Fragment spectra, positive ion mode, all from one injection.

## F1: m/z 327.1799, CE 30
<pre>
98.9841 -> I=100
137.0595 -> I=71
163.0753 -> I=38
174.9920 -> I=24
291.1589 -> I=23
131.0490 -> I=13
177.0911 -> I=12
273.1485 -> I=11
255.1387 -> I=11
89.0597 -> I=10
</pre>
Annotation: Mass differences fit 2 H2O to 291.1589, 3 H2O to 273.1485. Fragments with one fitting formula: 89.0597 C4H9O2+. Observed at 487 s.

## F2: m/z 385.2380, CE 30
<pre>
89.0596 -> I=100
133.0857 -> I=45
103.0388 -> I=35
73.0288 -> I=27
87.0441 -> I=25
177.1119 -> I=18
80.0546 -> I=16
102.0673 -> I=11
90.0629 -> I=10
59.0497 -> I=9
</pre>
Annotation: Fragments with one fitting formula: 133.0857 C6H13O3+, 103.0388 C4H7O3+, 89.0596 C4H9O2+, 87.0441 C4H7O2+, 73.0288 C3H5O2+, 59.0497 C3H7O+. Commonly read as 133.0857 (polyethylene glycol unit), 89.0596 (polyethylene glycol unit), though other structures fit. The spectrum may be mixed. Observed at 476 s.

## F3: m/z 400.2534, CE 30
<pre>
89.0597 -> I=100 "C4H9O2+"
133.0857 -> I=50 "C6H13O3+"
177.1120 -> I=23 "C8H17O4+"
73.0288 -> I=21 "C3H5O2+"
384.2349 -> I=20
87.0441 -> I=18 "C4H7O2+"
221.1383 -> I=16 "C10H21O5+"
103.0388 -> I=14 "C4H7O3+"
80.0546 -> I=12
199.1251 -> I=12
</pre>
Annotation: Best ion formula, uncertain: C17H38NO9+. The call may need more than this one scan. Confidence 0.77. Observed at 475 s.
Possible structures (probability): COCCOCCOCCOCCOCCOCCOCCC(=O)OC as [M+NH4]+ 0.13 | CCOCCOCCOCCOCCOCCOCCOCC(=O)OC as [M+NH4]+ 0.04 | COCCOCCOCCOCCOCCOCCOCCOCCON as [M+H]+ 0.04 | something else 0.79

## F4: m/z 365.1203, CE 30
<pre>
365.1204 -> I=100 "C16H22NaO8+ precursor"
89.0597 -> I=3 "C4H9O2+"
133.0854 -> I=2 "C6H13O3+"
221.1371 -> I=1
79.9958 -> I=1
73.0288 -> I=1 "C3H5O2+"
217.9734 -> I=1
219.9286 -> I=1
</pre>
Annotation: Best ion formula, uncertain: C16H22NaO8+. Confidence 0.71. Observed at 481 s.

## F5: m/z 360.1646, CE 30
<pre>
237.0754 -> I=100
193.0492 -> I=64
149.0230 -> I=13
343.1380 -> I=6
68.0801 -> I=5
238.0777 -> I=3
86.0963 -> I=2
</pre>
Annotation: Ion C16H26NO8+, likely [M+NH4]+ of C16H22O8; structure open. Some main peaks are unassigned, so the spectrum may be mixed. Observed at 479 s.

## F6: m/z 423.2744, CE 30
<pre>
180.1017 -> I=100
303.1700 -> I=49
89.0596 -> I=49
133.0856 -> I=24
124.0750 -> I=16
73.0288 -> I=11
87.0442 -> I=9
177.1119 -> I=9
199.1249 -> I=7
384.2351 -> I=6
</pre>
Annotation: Fragments with one fitting formula: 133.0856 C6H13O3+, 89.0596 C4H9O2+, 87.0442 C4H7O2+, 73.0288 C3H5O2+. Commonly read as 133.0856 (polyethylene glycol unit), 89.0596 (polyethylene glycol unit), though other structures fit. Observed at 476 s.

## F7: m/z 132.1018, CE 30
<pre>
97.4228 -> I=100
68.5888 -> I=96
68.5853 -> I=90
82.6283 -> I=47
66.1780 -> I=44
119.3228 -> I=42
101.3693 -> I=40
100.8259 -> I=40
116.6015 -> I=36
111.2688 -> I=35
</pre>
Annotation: The ion is C6H14NO2+. A better scan would help confirm this. Some main peaks are unassigned, so the spectrum may be mixed. Observed at 477 s.

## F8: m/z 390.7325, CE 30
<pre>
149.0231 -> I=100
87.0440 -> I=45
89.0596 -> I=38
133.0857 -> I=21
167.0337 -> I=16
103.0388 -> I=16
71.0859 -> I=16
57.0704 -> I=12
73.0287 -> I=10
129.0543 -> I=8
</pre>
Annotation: Fragments with one fitting formula: 133.0857 C6H13O3+, 129.0543 C6H9O3+, 103.0388 C4H7O3+, 89.0596 C4H9O2+, 87.0440 C4H7O2+, 73.0287 C3H5O2+, 71.0859 C5H11+, 57.0704 C4H9+. Commonly read as 133.0857 (polyethylene glycol unit), 89.0596 (polyethylene glycol unit), though other structures fit. The spectrum may be mixed. Observed at 481 s.

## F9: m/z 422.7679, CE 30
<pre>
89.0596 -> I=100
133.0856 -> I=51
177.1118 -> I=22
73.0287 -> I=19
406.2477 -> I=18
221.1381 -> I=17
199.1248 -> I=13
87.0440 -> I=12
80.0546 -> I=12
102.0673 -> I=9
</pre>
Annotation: Fragments with one fitting formula: 133.0856 C6H13O3+, 89.0596 C4H9O2+, 87.0440 C4H7O2+, 73.0287 C3H5O2+. Commonly read as 133.0856 (polyethylene glycol unit), 89.0596 (polyethylene glycol unit), though other structures fit. The spectrum may be mixed. Observed at 486 s.

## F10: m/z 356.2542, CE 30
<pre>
98.0963 -> I=100 "C6H12N+"
239.1751 -> I=82 "C13H23N2O2+"
211.1805 -> I=78 "C12H23N2O+"
59.0497 -> I=72 "C3H7O+"
183.1855 -> I=35 "C11H23N2+"
339.2372 -> I=33
117.0910 -> I=33 "C6H13O2+"
86.0965 -> I=29 "C5H12N+"
100.1119 -> I=26 "C6H14N+"
89.0597 -> I=16
</pre>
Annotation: Best ion formula, uncertain: C18H34N3O4+. Confidence 0.70. Observed at 488 s.

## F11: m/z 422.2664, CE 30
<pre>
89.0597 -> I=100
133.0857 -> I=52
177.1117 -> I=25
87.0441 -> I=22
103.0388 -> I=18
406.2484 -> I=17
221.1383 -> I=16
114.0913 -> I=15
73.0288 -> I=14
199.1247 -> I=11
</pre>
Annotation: Candidate ion formulas, none certain: C20H41NO6P+ (85% of fragment height). The first would be C20H40NO6P as [M+H]+. Under C20H41NO6P+: fragment formulas: 133.0857 C6H13O3+, 114.0913 C6H12NO+, 103.0388 C4H7O3+, 89.0597 C4H9O2+, 87.0441 C4H7O2+, 73.0288 C3H5O2+. The spectrum may be mixed. Observed at 483 s.

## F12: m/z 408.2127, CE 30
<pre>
128.1067 -> I=100 "C7H14NO+"
89.0596 -> I=89 "C4H9O2+"
87.0441 -> I=58 "C4H7O2+"
103.0388 -> I=54 "C4H7O3+"
133.0857 -> I=52 "C6H13O3+"
382.2191 -> I=32
243.1326 -> I=31 "C11H19N2O4+"
215.1392 -> I=18 "C10H19N2O3+"
177.1118 -> I=17 "C8H17O4+"
86.0965 -> I=17 "C5H12N+"
</pre>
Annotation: Best ion formula, uncertain: C20H30N3O6+. The call may need more than this one scan. Confidence 0.54. The spectrum may be mixed. Observed at 476 s.
Possible structures for C20H29N3O6 [M+H]+ (probability): CC(C)CC(NC(=O)CCC(N)C(=O)O)C(=O)NC(Cc1ccccc1)C(=O)O (in silico) 0.09 | CCC(C)C(NC(=O)CCC(N)C(=O)O)C(=O)NC(Cc1ccccc1)C(=O)O 0.06 | something else 0.85

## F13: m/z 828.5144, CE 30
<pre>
89.0596 -> I=100 "C4H9O2+"
133.0856 -> I=43 "C6H13O3+"
828.5138 -> I=23 "C36H78NO19+ precursor"
87.0440 -> I=20 "C4H7O2+"
811.4901 -> I=17 "C36H75O19+"
177.1117 -> I=17 "C8H17O4+"
131.0697 -> I=4 "C6H11O3+"
73.0651 -> I=3
221.1376 -> I=3
175.0962 -> I=3
</pre>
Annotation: [M+NH4]+ of C36H74O19; best candidate, uncertain: OCCOCCOCCOCCOCCOCCOCCOCCOCCOCCOCCOCCOCCOCCOCCOCCOCCOCCO. Confidence 0.69. Observed at 484 s.
Possible structures for C36H74O19 [M+NH4]+ (probability): OCCOCCOCCOCCOCCOCCOCCOCCOCCOCCOCCOCCOCCOCCOCCOCCOCCOCCO 0.69 | something else 0.31

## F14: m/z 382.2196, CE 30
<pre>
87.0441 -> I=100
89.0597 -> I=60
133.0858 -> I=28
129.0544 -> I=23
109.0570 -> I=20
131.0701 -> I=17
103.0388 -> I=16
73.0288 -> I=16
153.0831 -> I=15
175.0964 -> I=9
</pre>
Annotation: Fragments with one fitting formula: 133.0858 C6H13O3+, 131.0701 C6H11O3+, 129.0544 C6H9O3+, 103.0388 C4H7O3+, 89.0597 C4H9O2+, 87.0441 C4H7O2+, 73.0288 C3H5O2+. Commonly read as 133.0858 (polyethylene glycol unit), 89.0597 (polyethylene glycol unit), though other structures fit. Observed at 480 s.

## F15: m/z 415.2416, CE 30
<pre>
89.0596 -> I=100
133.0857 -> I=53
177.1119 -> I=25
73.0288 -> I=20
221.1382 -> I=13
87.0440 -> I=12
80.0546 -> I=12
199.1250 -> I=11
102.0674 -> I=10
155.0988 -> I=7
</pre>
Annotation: Fragments with one fitting formula: 133.0857 C6H13O3+, 89.0596 C4H9O2+, 87.0440 C4H7O2+, 73.0288 C3H5O2+. Commonly read as 133.0857 (polyethylene glycol unit), 89.0596 (polyethylene glycol unit), though other structures fit. The spectrum may be mixed. Observed at 487 s.

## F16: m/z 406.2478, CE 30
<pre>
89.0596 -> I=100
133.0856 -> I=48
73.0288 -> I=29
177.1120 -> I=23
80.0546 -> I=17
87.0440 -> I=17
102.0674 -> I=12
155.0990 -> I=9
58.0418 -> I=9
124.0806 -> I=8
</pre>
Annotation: Likely multiply charged ion. Another ion of the same compound would help confirm this. Confidence 0.90. Observed at 482 s.

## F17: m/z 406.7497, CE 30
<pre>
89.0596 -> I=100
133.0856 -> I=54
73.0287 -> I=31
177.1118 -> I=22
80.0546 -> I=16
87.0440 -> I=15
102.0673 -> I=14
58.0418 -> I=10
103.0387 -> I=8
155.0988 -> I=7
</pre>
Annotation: Fragments with one fitting formula: 133.0856 C6H13O3+, 103.0387 C4H7O3+, 89.0596 C4H9O2+, 87.0440 C4H7O2+, 73.0287 C3H5O2+. Commonly read as 133.0856 (polyethylene glycol unit), 89.0596 (polyethylene glycol unit), though other structures fit. The spectrum may be mixed. Observed at 484 s.

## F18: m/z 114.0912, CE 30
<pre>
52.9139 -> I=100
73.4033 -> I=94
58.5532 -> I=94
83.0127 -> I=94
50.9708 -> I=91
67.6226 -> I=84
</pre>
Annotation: The ion is C6H12NO+. Some main peaks are unassigned, so the spectrum may be mixed. Observed at 475 s.

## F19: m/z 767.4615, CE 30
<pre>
89.0597 -> I=100 "C4H9O2+ (*CCOCCO)"
133.0856 -> I=56 "C6H13O3+ (*CCOCCOCCO)"
103.0388 -> I=28 "C4H7O3+"
87.0441 -> I=26 "C4H7O2+"
177.1119 -> I=23 "C8H17O4+ (*CCOCCOCCOCCO)"
131.0702 -> I=9 "C6H11O3+"
235.1176 -> I=6 "C10H19O6+"
221.1387 -> I=5 "C10H21O5+ (*CCOCCOCCOCCOCCO)"
175.0969 -> I=5 "C8H15O4+"
147.0652 -> I=4 "C6H11O4+"
</pre>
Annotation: Likely HO-PEG17-OH, OCCOCCOCCOCCOCCOCCOCCOCCOCCOCCOCCOCCOCCOCCOCCOCCOCCO (C34H70O18, [M+H]+). Confidence 0.79. Observed at 479 s.
Possible structures for C34H70O18 [M+H]+ (probability): HO-PEG17-OH, OCCOCCOCCOCCOCCOCCOCCOCCOCCOCCOCCOCCOCCOCCOCCOCCOCCO 0.79 | something else 0.21

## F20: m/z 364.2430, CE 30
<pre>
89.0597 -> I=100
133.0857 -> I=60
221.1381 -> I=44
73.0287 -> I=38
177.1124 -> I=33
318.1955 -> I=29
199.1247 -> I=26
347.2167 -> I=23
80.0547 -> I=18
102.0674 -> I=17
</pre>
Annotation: Candidate ion formulas, none certain: C16H34N3O6+ (65% of fragment height). Under C16H34N3O6+: peaks explained: 347.2167 C16H31N2O6+, 221.1381 C10H21O5+, 177.1124 C8H17O4+, 133.0857 C6H13O3+, 89.0597 C4H9O2+, 73.0287 C3H5O2+. Mass differences fit NH3 to 347.2167. Observed at 484 s.

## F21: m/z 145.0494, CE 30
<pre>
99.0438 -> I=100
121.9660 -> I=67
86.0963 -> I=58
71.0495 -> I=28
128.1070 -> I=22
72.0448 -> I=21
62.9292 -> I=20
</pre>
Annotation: Mass differences fit CH2O2 to 99.0438. Fragments with one fitting formula: 99.0438 C5H7O2+, 72.0448 C3H6NO+, 71.0495 C4H7O+. The spectrum may be mixed. Observed at 482 s.

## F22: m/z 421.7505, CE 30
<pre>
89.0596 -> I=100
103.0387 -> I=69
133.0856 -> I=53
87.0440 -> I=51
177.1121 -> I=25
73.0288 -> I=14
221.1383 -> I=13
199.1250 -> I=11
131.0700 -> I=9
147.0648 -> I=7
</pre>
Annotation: Fragments with one fitting formula: 133.0856 C6H13O3+, 131.0700 C6H11O3+, 103.0387 C4H7O3+, 89.0596 C4H9O2+, 87.0440 C4H7O2+, 73.0288 C3H5O2+. Commonly read as 133.0856 (polyethylene glycol unit), 89.0596 (polyethylene glycol unit), though other structures fit. The spectrum may be mixed. Observed at 486 s.

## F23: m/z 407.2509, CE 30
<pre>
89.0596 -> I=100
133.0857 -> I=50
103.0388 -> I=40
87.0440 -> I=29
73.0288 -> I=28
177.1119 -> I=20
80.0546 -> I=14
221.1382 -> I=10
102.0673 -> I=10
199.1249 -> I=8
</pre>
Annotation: Fragments with one fitting formula: 133.0857 C6H13O3+, 103.0388 C4H7O3+, 89.0596 C4H9O2+, 87.0440 C4H7O2+, 73.0288 C3H5O2+. Commonly read as 133.0857 (polyethylene glycol unit), 89.0596 (polyethylene glycol unit), though other structures fit. The spectrum may be mixed. Observed at 485 s.

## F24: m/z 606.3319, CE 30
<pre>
73.0287 -> I=100 "C3H5O2+"
103.0387 -> I=48 "C4H7O3+"
89.0596 -> I=47 "C4H9O2+"
606.3328 -> I=41 "C25H52NO15+ precursor"
117.0544 -> I=33 "C5H9O3+"
133.0857 -> I=25 "C6H13O3+"
343.1657 -> I=23
87.0440 -> I=20 "C4H7O2+"
59.0497 -> I=16 "C3H7O+"
589.3015 -> I=13
</pre>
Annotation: Ion C25H52NO15+, likely [M+NH4]+ of C25H48O15; structure open. Confidence 0.80. Observed at 485 s.
Possible structures for C25H48O15 [M+NH4]+ (probability): O=COCCOCCOCCOCCOCCOCCOCCOCCOCCOCCOCCOCC(=O)O (in silico) 0.15 | COC(=O)COCCOCCOCCOCCOCCOCCOCCOCCOCCOCCOCC(=O)O 0.07 | something else 0.78

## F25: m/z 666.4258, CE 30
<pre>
89.0597 -> I=100 "C4H9O2+"
133.0858 -> I=49 "C6H13O3+"
666.4271 -> I=34 "C29H64NO15+ precursor"
87.0440 -> I=28 "C4H7O2+"
177.1117 -> I=20 "C8H17O4+"
649.3991 -> I=20 "C29H61O15+"
606.3609 -> I=9
591.3593 -> I=7 "C26H55O14+"
221.1384 -> I=6 "C10H21O5+"
59.0498 -> I=6 "C3H7O+"
</pre>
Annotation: Ion C29H64NO15+, likely [M+NH4]+ of C29H60O15; structure open. Likely class: Organooxygen compounds. Confidence 0.80. Observed at 474 s.
Possible structures for C29H60O15 [M+NH4]+ (probability): COCCOCCOCCOCCOCCOCCOCCOCCOCCOCCOCCOCCOCCOCCO 0.16 | OCCOCCOCCOCCOCCOCCOCCCOCCOCCOCCOCCOCCOCCOCCO (in silico) 0.06 | something else 0.78

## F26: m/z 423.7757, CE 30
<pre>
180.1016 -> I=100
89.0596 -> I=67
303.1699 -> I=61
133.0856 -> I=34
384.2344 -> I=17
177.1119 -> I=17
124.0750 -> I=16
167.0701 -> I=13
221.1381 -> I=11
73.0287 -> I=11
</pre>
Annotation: Fragments with one fitting formula: 133.0856 C6H13O3+, 89.0596 C4H9O2+, 73.0287 C3H5O2+. Commonly read as 133.0856 (polyethylene glycol unit), 89.0596 (polyethylene glycol unit), though other structures fit. The spectrum may be mixed. Observed at 478 s.

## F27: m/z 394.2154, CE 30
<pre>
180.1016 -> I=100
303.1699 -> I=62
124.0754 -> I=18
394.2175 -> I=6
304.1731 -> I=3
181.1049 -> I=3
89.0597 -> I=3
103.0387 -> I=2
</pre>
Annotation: Candidate ion formulas, none certain: C20H32N3O3S+ (94% of fragment height). The first would be C20H31N3O3S as [M+H]+. Under C20H32N3O3S+: fragments: 303.1699 C17H23N2O3+, 180.1016 C10H14NO2+, 124.0754 C7H10NO+. Observed at 485 s.

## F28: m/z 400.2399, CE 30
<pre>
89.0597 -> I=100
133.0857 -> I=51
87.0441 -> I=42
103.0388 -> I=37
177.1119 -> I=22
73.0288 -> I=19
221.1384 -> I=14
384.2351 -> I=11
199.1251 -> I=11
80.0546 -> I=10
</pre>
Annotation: Fragments with one fitting formula: 133.0857 C6H13O3+, 103.0388 C4H7O3+, 89.0597 C4H9O2+, 87.0441 C4H7O2+, 73.0288 C3H5O2+. Commonly read as 133.0857 (polyethylene glycol unit), 89.0597 (polyethylene glycol unit), though other structures fit. The spectrum may be mixed. Observed at 481 s.

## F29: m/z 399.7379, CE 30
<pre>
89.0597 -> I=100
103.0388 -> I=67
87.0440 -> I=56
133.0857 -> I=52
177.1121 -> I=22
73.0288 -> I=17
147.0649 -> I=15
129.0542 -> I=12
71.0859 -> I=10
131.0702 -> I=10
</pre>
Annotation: Fragments with one fitting formula: 133.0857 C6H13O3+, 131.0702 C6H11O3+, 129.0542 C6H9O3+, 103.0388 C4H7O3+, 89.0597 C4H9O2+, 87.0440 C4H7O2+, 73.0288 C3H5O2+, 71.0859 C5H11+. Commonly read as 133.0857 (polyethylene glycol unit), 89.0597 (polyethylene glycol unit), though other structures fit. The spectrum may be mixed. Observed at 477 s.

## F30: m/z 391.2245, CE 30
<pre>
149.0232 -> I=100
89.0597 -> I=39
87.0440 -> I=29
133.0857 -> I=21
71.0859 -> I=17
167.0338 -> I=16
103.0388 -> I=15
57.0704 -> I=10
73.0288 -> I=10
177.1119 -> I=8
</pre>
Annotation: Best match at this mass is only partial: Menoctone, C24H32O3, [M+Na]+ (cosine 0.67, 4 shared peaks). Candidate ion formulas, none certain: C19H36O6P+ (92% of fragment height); C20H36ClO5+ (89% of fragment height). Fragments with one fitting formula: 133.0857 C6H13O3+, 103.0388 C4H7O3+, 89.0597 C4H9O2+, 87.0440 C4H7O2+, 73.0288 C3H5O2+, 71.0859 C5H11+, 57.0704 C4H9+. Commonly read as 133.0857 (polyethylene glycol unit), 89.0597 (polyethylene glycol unit), though other structures fit. The spectrum may be mixed. Observed at 481 s.

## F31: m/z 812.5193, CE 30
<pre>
812.5210 -> I=100 "C36H78NO18+ precursor"
89.0596 -> I=66 "C4H9O2+"
133.0856 -> I=52 "C6H13O3+"
767.4610 -> I=22 "C34H71O18+"
177.1118 -> I=20 "C8H17O4+"
87.0440 -> I=15 "C4H7O2+"
768.4664 -> I=6
103.0389 -> I=6 "C4H7O3+"
221.1391 -> I=6 "C10H21O5+"
309.1895 -> I=3 "C14H29O7+"
</pre>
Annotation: Ion C36H78NO18+, likely [M+NH4]+ of C36H74O18; structure open. A better scan would help confirm this. Confidence 0.85. Observed at 478 s.
Possible structures for C36H74O18 [M+NH4]+ (probability): CCC(COCCOCCOCCOCCOCCO)(COCCOCCOCCOCCOCCO)COCCOCCOCCOCCOCCO 0.29 | CCC(COCCOCCOCCOCCO)(COCCOCCOCCOCCO)COCCOCCOCCOCCOCCOCCOCCO (in silico) 0.04 | CCC(CO)(COCCOCCOCCOCCOCCOCCOCCO)COCCOCCOCCOCCOCCOCCOCCOCCO (in silico) 0.03 | something else 0.64

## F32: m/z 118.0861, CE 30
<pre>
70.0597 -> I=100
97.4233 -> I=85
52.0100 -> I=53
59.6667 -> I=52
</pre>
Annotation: Best ion formula, uncertain: C5H12NO2+. A better scan would help confirm this. Some main peaks are unassigned, so the spectrum may be mixed. Observed at 476 s.

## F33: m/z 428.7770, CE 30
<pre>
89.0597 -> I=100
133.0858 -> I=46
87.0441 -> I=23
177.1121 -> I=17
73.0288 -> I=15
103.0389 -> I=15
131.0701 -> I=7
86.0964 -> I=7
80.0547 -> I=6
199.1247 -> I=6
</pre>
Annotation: Fragments with one fitting formula: 133.0858 C6H13O3+, 131.0701 C6H11O3+, 103.0389 C4H7O3+, 89.0597 C4H9O2+, 87.0441 C4H7O2+, 86.0964 C5H12N+, 73.0288 C3H5O2+. Commonly read as 133.0858 (polyethylene glycol unit), 89.0597 (polyethylene glycol unit), though other structures fit. The spectrum may be mixed. Observed at 488 s.

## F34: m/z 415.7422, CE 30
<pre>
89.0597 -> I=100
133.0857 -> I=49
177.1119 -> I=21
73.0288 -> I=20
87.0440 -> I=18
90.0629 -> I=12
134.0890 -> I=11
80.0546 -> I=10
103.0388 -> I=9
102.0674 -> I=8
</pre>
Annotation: Fragments with one fitting formula: 133.0857 C6H13O3+, 103.0388 C4H7O3+, 89.0597 C4H9O2+, 87.0440 C4H7O2+, 73.0288 C3H5O2+. Commonly read as 133.0857 (polyethylene glycol unit), 89.0597 (polyethylene glycol unit), though other structures fit. The spectrum may be mixed. Observed at 488 s.

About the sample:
Mass spectrometer: Thermo Scientific Q Exactive Plus
